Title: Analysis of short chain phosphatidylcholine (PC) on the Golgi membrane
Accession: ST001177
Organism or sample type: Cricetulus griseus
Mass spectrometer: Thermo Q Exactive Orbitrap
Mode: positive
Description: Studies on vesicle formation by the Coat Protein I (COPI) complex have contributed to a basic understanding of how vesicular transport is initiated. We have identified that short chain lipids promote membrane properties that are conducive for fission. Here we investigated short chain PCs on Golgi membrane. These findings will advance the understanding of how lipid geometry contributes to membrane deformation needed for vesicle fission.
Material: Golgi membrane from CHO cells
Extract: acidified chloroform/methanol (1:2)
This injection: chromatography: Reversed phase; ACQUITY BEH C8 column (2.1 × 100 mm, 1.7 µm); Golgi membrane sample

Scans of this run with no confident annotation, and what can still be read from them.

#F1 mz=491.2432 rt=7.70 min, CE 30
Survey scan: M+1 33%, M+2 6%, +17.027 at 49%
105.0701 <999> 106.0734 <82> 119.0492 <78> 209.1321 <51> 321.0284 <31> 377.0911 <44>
Formula candidates: C30H35O6+ 0.63. Under C30H35O6+: fragment formulas: 209.1321 C16H17+, 119.0492 C8H7O+, 105.0701 C8H9+. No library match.

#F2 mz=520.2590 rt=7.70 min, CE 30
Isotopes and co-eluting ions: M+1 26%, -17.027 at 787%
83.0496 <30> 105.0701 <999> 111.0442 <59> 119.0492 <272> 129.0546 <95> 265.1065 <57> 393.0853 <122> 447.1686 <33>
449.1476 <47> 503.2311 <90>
Low-mass fragments fit 129.0546 C6H9O3+, 111.0442 C6H7O2+, 105.0701 C8H9+. Formula: undetermined. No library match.

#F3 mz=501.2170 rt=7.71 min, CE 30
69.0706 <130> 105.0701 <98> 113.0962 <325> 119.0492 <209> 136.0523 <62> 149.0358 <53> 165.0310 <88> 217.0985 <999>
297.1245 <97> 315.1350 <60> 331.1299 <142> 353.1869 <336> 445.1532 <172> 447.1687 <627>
Low-mass fragments fit 113.0962 C7H13O+, 105.0701 C8H9+, 69.0706 C5H9+. Formula: undetermined. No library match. The spectrum may be mixed.
